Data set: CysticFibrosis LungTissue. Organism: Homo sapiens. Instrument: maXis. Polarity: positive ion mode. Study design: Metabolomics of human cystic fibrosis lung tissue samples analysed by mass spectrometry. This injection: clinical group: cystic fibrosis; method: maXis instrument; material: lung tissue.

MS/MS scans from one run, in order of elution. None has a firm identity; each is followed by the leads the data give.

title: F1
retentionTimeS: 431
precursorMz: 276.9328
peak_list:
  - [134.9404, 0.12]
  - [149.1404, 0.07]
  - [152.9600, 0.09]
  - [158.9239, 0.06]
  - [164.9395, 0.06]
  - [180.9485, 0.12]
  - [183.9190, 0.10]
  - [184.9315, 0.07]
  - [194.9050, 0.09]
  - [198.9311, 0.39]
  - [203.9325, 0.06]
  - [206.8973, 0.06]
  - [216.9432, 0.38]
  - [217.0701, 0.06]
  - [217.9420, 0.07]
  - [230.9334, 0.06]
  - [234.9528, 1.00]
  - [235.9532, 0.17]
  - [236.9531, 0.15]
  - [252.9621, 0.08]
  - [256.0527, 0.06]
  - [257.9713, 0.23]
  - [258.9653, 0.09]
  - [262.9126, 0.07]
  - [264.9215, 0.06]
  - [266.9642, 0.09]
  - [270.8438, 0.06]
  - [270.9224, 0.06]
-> Likely inorganic or metal-containing ion. Estimated probability 0.80.

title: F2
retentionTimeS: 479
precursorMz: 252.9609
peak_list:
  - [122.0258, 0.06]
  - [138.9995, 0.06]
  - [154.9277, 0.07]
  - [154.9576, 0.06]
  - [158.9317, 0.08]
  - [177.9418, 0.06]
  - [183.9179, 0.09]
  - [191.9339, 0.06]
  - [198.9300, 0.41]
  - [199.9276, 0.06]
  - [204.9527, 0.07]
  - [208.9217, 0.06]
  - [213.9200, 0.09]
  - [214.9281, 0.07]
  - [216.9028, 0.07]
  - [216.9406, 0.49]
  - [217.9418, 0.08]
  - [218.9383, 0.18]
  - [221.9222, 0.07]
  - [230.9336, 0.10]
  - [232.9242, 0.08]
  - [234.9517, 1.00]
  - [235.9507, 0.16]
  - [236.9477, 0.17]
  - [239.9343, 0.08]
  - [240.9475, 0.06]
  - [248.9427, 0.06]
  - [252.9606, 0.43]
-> Likely inorganic or metal-containing ion. This scan alone may not settle the call. Estimated probability 0.78.

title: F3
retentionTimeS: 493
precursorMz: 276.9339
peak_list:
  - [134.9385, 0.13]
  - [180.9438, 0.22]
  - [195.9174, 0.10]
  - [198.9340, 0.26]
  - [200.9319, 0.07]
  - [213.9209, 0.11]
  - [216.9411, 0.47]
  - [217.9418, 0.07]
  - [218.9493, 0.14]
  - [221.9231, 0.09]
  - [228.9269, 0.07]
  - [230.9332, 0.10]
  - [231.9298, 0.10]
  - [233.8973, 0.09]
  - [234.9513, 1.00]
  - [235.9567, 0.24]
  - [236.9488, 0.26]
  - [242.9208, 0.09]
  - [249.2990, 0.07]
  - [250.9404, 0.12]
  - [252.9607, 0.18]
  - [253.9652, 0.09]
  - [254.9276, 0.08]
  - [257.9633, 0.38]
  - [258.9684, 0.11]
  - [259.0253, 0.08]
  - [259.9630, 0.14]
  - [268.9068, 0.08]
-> Likely inorganic or metal-containing ion. Estimated probability 0.80.

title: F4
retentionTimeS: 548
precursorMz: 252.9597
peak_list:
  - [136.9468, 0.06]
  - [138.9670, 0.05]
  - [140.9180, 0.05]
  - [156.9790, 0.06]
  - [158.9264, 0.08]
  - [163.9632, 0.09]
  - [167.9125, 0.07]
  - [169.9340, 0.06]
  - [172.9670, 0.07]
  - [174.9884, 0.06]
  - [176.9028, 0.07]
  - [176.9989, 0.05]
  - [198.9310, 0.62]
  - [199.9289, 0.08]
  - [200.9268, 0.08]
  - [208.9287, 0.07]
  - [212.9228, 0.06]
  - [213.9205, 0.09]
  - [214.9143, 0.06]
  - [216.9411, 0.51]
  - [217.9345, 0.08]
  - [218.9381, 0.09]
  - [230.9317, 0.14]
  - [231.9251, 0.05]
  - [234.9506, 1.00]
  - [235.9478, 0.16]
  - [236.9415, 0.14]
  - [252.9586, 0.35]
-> Likely inorganic or metal-containing ion. This scan alone may not settle the call. Estimated probability 0.78.

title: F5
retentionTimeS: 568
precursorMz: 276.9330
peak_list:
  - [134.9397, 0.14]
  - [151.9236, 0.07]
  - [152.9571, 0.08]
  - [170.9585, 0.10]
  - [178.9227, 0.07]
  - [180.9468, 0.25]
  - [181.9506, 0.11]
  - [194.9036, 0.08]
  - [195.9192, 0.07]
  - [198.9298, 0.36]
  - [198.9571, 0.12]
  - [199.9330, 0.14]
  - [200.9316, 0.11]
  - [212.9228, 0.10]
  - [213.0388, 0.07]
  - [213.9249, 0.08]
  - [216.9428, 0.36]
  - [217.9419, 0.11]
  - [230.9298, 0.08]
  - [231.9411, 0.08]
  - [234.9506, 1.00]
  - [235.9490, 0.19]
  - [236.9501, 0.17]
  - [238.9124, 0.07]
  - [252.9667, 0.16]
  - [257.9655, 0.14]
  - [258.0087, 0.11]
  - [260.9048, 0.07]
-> Likely inorganic or metal-containing ion. Estimated probability 0.80.

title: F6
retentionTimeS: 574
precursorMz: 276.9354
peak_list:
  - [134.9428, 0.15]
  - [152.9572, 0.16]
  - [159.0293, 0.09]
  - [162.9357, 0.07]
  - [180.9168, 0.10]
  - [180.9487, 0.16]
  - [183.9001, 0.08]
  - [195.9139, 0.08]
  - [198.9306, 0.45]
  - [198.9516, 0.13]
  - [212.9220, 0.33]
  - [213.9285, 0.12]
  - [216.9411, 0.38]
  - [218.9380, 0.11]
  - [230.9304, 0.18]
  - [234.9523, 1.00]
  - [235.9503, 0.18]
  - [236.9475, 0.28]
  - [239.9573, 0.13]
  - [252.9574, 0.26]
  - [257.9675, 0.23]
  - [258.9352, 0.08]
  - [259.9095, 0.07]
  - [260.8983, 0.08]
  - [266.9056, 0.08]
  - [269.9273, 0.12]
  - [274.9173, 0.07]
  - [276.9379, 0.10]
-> Likely inorganic or metal-containing ion. This scan alone may not settle the call. Estimated probability 0.77.

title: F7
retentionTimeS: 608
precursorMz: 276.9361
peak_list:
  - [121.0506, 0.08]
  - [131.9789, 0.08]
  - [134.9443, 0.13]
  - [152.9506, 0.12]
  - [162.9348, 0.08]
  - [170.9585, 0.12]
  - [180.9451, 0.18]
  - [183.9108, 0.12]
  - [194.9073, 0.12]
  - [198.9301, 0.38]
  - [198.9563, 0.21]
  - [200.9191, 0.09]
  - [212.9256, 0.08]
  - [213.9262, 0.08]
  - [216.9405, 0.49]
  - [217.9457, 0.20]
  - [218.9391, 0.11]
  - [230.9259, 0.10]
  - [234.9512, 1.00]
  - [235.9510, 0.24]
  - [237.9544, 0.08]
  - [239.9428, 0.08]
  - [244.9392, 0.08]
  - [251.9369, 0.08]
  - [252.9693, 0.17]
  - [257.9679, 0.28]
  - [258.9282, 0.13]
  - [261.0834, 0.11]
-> Likely inorganic or metal-containing ion. Estimated probability 0.80.

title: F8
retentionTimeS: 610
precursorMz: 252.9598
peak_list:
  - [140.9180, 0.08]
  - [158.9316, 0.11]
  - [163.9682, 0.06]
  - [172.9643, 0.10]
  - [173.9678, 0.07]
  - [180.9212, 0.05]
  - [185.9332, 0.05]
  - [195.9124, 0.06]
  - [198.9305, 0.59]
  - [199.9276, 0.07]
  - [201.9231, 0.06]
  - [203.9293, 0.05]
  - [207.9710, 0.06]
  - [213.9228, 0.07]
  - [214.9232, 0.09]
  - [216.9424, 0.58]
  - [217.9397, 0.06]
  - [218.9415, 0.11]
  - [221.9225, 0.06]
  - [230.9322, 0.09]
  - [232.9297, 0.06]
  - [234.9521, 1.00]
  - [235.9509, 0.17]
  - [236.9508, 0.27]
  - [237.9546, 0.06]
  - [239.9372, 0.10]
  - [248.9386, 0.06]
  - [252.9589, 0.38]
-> Likely inorganic or metal-containing ion. Estimated probability 0.80.

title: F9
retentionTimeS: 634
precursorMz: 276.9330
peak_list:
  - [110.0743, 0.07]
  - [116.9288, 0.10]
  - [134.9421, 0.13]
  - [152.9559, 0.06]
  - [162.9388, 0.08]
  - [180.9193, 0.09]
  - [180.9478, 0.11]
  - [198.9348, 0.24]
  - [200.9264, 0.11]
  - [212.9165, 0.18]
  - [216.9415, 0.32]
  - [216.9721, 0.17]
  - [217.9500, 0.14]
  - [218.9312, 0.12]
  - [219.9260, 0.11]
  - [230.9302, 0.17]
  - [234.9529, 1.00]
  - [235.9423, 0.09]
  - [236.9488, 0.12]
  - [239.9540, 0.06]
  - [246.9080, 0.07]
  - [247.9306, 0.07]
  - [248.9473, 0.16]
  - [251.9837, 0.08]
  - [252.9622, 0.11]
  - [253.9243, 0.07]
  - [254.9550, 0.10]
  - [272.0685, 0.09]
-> Likely inorganic or metal-containing ion. This scan alone may not settle the call. Estimated probability 0.78.

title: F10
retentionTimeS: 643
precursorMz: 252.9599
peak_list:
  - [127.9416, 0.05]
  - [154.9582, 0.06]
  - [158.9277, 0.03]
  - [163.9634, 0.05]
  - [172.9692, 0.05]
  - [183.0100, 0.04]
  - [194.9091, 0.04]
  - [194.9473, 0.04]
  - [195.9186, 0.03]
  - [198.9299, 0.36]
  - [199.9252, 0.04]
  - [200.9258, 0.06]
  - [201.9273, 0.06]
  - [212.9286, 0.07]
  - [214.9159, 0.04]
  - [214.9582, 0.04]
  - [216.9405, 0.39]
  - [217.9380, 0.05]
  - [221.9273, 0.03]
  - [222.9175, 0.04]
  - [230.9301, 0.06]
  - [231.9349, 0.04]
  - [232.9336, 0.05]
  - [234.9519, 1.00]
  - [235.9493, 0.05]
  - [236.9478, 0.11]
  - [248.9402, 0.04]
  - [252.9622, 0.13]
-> Likely inorganic or metal-containing ion. Estimated probability 0.80.

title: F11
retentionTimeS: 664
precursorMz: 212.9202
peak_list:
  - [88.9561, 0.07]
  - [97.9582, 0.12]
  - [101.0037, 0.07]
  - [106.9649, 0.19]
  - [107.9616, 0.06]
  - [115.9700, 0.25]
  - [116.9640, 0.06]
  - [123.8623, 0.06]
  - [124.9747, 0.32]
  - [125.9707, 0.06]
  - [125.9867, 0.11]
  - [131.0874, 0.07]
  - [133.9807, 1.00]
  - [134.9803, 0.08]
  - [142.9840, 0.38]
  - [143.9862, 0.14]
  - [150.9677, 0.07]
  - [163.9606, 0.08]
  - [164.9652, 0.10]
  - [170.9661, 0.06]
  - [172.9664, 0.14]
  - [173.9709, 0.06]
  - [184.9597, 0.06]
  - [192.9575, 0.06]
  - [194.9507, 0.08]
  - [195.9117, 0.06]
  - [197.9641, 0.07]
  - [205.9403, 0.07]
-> Likely inorganic or metal-containing ion. This scan alone may not settle the call. Estimated probability 0.77.

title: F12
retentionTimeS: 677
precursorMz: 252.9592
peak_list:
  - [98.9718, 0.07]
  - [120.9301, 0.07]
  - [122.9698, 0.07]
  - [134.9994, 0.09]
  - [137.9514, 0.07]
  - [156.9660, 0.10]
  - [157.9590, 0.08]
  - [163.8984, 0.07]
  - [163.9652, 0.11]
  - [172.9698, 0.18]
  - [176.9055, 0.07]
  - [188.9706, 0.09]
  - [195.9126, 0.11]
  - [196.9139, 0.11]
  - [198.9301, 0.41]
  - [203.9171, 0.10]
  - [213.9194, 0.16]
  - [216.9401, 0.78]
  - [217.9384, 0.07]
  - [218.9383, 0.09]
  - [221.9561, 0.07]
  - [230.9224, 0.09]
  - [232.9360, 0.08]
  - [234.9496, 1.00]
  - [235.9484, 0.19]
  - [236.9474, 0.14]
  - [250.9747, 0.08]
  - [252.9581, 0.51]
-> Likely inorganic or metal-containing ion. This scan alone may not settle the call. Estimated probability 0.78.

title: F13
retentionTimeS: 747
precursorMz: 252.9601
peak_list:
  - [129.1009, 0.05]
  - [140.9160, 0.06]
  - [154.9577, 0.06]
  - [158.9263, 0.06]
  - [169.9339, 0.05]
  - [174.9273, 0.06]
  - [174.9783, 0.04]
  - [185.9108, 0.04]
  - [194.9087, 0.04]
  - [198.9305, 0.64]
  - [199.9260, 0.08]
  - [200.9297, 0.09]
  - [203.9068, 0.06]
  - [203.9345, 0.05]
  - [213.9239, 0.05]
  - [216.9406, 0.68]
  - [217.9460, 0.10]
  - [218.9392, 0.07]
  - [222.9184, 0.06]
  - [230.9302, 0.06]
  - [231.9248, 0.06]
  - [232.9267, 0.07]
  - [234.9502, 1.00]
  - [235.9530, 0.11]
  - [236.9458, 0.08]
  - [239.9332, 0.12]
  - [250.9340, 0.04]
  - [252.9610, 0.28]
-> Likely inorganic or metal-containing ion. Estimated probability 0.80.

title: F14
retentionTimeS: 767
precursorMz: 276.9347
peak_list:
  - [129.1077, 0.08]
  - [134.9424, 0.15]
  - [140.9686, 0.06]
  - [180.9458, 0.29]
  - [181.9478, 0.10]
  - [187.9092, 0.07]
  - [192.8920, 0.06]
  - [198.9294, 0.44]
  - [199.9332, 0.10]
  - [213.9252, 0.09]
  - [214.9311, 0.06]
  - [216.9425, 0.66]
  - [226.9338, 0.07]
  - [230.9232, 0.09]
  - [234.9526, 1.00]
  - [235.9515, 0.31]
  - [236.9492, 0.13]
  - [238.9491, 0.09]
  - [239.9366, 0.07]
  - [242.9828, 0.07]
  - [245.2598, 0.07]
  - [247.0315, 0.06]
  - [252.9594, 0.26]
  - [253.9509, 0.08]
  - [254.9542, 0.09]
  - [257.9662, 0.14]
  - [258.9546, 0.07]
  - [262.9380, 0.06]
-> Likely inorganic or metal-containing ion. Estimated probability 0.80.

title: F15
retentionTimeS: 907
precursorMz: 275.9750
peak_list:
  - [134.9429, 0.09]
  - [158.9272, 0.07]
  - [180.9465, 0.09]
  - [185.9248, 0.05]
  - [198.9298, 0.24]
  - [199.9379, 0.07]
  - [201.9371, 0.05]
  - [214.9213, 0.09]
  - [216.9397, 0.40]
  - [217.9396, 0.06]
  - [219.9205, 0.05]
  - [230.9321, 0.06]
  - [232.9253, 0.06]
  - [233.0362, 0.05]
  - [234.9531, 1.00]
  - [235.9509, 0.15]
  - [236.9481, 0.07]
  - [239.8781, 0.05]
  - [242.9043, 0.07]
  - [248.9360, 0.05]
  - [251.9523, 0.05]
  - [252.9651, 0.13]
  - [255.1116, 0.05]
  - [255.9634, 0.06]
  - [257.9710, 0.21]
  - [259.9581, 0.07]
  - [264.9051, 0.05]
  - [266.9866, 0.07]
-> Likely inorganic or metal-containing ion. Estimated probability 0.80.

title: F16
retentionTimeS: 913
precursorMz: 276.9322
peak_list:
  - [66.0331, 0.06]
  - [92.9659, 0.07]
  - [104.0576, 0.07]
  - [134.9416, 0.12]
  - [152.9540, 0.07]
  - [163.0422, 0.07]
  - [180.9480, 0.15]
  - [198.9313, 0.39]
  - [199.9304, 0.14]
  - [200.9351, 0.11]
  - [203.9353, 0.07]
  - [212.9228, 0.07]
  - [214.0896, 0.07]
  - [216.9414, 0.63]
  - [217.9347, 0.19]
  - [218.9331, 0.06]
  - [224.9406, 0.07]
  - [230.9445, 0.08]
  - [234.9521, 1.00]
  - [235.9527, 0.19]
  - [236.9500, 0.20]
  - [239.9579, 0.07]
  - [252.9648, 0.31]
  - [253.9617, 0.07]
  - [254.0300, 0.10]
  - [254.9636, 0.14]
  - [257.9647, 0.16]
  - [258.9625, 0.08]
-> Likely inorganic or metal-containing ion. Estimated probability 0.80.

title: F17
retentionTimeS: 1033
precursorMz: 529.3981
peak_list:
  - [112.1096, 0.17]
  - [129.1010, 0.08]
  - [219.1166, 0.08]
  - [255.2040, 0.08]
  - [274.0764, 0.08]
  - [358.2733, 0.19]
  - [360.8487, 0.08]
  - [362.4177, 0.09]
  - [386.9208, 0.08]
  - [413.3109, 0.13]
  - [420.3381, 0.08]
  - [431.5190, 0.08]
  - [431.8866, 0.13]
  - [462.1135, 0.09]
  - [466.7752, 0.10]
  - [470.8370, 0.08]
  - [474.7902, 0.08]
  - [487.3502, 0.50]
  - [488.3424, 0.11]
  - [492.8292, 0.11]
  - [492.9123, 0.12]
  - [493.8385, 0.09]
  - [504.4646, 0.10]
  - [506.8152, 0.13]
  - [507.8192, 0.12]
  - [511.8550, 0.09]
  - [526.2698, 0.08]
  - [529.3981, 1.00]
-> Tentatively Rocuronium, C=CC[N+]1(C2CC3C4CCC5CC(O)C(N6CCOCC6)CC5(C)C4CCC3(C)C2OC(C)=O)CCCC1 (C32H53N2O4, [M]+).

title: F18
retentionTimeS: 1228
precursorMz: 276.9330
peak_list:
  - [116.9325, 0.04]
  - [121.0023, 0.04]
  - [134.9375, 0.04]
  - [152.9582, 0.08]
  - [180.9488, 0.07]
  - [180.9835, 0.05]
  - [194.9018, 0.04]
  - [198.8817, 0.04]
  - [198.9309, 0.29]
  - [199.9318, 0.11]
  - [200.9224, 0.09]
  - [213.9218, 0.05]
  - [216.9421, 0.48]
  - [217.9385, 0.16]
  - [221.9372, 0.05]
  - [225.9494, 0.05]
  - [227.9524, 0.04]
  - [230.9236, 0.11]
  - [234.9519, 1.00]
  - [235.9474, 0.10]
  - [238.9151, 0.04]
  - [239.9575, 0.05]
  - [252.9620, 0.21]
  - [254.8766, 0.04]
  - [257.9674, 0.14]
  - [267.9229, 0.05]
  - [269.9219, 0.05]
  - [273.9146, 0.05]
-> Likely inorganic or metal-containing ion. Estimated probability 0.80.

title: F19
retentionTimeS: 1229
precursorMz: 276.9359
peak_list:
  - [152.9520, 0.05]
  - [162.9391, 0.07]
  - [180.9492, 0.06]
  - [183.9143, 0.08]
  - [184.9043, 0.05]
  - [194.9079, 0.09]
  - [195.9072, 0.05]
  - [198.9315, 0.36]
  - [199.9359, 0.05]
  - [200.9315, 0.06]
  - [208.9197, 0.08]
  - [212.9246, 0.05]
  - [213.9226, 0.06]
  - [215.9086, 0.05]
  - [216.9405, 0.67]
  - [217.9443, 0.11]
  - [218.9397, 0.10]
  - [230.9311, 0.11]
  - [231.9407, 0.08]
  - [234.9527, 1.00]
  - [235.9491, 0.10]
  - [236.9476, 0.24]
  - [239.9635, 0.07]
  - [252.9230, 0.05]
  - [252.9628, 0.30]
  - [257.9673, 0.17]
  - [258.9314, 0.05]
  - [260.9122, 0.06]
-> Likely inorganic or metal-containing ion. Estimated probability 0.80.
